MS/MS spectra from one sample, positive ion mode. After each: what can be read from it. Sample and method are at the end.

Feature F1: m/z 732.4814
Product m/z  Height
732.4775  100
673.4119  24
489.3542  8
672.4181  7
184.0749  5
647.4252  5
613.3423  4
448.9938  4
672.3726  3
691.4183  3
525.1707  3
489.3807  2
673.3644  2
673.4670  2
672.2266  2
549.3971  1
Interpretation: Tentative composition C38H71NO10P+. A better scan would help confirm this. RT 2.6 min.

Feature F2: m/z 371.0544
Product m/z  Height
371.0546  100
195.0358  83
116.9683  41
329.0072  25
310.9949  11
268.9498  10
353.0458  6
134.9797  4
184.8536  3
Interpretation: Reads as metal adduct ion. (p = 0.78). RT 2.8 min.

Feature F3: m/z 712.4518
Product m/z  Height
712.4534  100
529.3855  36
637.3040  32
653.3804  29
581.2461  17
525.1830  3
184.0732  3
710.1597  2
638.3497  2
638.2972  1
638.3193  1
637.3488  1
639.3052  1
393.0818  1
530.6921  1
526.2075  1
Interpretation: A weak lead: PS 32:3, C38H68NO10P, [M+H-H2O]+. A better scan would help confirm this. (p = 0.60). RT 2.6 min.

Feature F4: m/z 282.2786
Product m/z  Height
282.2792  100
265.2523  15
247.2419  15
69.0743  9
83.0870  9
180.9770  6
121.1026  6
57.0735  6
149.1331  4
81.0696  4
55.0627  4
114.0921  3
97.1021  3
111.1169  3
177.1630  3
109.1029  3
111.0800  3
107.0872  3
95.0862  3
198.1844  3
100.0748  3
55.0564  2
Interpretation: A weak lead: FA 18:1 amide, C18H35NO, [M+H]+. RT 2.7 min.

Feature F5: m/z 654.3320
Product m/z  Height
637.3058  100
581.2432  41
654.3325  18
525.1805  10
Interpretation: Tentatively CC(C)(C)c1ccc(OP2(=O)OCC3(CO2)COP(=O)(Oc2ccc(C(C)(C)C)cc2C(C)(C)C)OC3)c(C(C)(C)C)c1 (C33H50O8P2, [M+NH4]+). (p = 0.63). RT 2.8 min.
Chance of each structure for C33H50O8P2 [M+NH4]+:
  CC(C)(C)c1ccc(OP2(=O)OCC3(CO2)COP(=O)(Oc2ccc(C(C)(C)C)cc2C(C)(C)C)OC3)c(C(C)(C)C)c1 (63%)
  not listed (37%)

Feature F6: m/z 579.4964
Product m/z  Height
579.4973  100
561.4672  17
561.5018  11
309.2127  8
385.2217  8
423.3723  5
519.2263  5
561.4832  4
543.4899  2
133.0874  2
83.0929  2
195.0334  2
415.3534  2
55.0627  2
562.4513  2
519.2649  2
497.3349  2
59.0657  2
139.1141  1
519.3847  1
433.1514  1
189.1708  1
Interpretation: Tentative composition C36H67O5+. A better scan would help confirm this. RT 2.8 min.

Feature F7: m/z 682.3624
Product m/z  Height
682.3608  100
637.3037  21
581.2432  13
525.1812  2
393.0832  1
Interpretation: Formula candidates: C35H56NO10S+ 0.57. Mass differences fit C2H7N to 637.3037. RT 2.6 min.

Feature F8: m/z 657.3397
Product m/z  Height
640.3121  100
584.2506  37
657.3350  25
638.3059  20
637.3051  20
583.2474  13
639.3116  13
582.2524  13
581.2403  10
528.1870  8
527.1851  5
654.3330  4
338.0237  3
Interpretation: Formula candidates: C39H44F3N4O2+ 0.11. Mass differences fit NH3 to 640.3121. RT 2.7 min.

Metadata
Source given for the study: Homo sapiens/Rattus norvegicus
Study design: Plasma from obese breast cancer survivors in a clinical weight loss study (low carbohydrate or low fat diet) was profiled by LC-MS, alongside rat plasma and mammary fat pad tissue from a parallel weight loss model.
Run details: method: QTOF positive mode
Data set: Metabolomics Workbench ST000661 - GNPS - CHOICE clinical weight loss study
